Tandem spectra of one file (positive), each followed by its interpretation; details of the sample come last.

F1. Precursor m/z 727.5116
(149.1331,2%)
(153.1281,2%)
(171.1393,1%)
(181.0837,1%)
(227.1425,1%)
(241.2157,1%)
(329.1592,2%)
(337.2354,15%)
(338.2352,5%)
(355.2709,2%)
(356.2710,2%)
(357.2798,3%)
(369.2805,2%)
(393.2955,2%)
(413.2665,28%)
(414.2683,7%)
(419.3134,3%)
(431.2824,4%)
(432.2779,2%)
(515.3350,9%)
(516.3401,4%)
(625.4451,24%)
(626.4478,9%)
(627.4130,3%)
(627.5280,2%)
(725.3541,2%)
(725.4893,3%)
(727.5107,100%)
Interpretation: Tentative composition C42H72NaO8+. RT = 5.8 min.
Peaks: 727.5107 = precursor; 393.2955 = C22H42NaO4+; 357.2798 = C24H37O2+; 329.1592 = C16H25O7+; 241.2157 = C15H29O2+; 227.1425 = C16H19O+; 181.0837 = C8H14NaO3+; 153.1281 = C10H17O+; 149.1331 = C11H17+

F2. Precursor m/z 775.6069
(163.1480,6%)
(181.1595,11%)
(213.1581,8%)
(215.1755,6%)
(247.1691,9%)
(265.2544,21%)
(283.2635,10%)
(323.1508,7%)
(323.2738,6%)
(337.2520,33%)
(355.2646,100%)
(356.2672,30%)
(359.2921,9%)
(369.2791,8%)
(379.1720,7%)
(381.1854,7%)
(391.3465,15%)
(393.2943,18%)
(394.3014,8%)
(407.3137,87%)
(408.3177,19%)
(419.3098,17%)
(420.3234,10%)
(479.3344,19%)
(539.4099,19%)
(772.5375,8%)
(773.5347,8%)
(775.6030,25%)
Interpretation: Fragments with one fitting formula: 163.1480 C12H19+. No formula scored well. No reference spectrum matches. RT = 5.9 min

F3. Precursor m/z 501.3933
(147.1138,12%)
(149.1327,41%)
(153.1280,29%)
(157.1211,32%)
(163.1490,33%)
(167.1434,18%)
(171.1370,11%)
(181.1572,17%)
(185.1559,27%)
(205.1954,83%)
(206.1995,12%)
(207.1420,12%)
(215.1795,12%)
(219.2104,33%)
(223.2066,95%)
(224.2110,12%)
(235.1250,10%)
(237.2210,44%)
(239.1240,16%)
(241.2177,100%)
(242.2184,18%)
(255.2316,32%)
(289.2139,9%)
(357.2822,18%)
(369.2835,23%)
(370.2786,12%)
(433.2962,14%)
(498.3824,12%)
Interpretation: Fragments with one fitting formula: 167.1434 C11H19O+, 149.1327 C11H17+. No formula scored well. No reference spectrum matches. RT = 5.8 min

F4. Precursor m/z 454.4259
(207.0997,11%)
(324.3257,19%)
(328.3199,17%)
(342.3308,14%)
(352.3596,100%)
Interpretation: Tentative composition C28H56NO3+. RT = 6.0 min

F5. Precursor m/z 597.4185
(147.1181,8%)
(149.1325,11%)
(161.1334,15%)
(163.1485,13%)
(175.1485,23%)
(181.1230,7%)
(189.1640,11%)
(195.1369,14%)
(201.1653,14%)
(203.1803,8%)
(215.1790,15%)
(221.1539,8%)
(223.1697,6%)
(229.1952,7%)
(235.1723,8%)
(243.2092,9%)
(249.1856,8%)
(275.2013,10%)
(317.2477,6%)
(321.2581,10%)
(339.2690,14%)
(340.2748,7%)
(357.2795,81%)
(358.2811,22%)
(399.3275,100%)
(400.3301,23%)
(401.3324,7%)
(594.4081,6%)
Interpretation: Fragments with one fitting formula: 163.1485 C12H19+, 149.1325 C11H17+. No formula scored well. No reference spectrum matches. RT = 5.8 min

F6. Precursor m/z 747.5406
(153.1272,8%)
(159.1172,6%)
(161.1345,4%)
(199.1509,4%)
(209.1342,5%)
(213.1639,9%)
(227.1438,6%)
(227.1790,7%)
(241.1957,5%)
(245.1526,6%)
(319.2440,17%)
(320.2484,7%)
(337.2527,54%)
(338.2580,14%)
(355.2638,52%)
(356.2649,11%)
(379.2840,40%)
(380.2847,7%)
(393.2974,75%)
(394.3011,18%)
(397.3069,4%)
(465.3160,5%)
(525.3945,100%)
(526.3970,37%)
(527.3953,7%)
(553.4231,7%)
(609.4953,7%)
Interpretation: Fragments with one fitting formula: 159.1172 C12H15+, 153.1272 C10H17O+. No formula scored well. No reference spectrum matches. RT = 5.6 min

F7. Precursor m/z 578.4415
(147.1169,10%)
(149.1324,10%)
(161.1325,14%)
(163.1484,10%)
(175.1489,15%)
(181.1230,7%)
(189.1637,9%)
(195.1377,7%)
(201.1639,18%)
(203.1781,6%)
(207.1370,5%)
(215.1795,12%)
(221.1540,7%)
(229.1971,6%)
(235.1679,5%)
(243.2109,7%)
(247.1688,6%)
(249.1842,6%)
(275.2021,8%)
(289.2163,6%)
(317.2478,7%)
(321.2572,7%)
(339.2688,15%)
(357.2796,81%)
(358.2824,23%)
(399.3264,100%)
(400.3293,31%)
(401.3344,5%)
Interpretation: Tentative composition C34H60NO6+. RT = 5.7 min.
Peaks: 399.3264 = C27H43O2+ (C7H17NO4 lost); 357.2796 = C24H37O2+; 317.2478 = C21H33O2+; 289.2163 = C19H29O2+; 249.1842 = C16H25O2+; 247.1688 = C16H23O2+; 243.2109 = C18H27+; 235.1679 = C15H23O2+; 221.1540 = C14H21O2+; 215.1795 = C16H23+; 207.1370 = C13H19O2+; 203.1781 = C15H23+; 201.1639 = C15H21+; 195.1377 = C12H19O2+; 189.1637 = C14H21+; 163.1484 = C12H19+; 161.1325 = C12H17+; 149.1324 = C11H17+; 147.1169 = C11H15+
Ranked candidates for C34H56O6 [M+NH4]+: CC(CCC(=O)O)C1CCC2C3C(OC4CCCCO4)CC4CC(OC5CCCCO5)CCC4(C)C3CCC12C, p=0.08; CC(CCC(=O)O)C1CCC2C3CCC4CC(OC5CCCCO5)CCC4(C)C3CC(OC3CCCCO3)C12C, p=0.03; none of these, p=0.89

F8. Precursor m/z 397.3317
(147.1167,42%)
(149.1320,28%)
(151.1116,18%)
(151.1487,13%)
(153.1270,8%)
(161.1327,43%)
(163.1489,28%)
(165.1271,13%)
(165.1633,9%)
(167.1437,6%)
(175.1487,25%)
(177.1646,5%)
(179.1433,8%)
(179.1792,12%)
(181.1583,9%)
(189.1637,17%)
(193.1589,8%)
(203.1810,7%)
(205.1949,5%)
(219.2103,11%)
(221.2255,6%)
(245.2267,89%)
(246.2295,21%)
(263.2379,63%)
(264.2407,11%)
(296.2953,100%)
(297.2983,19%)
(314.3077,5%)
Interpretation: C24H45O4+; most likely C24H44O4 as [M+H]+. No structure assigned. RT = 5.8 min

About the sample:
MS platform: maXis
Preparation in this study: Chemically synthesized acyl ester mixtures; LC-MS/MS on Bruker maXis HD Q-ToF, Kinetex polar C18 column, water/acetonitrile with 0.1% formic acid gradient, positive mode.
Material: synthetic acyl ester mixture with fatty acid C5:0
Method: LC-MS/MS, maXis Q-ToF, positive mode
Run type: standard
Data set: Synthetic mixtures of acyl esters
Tags: acyl esters, lipid
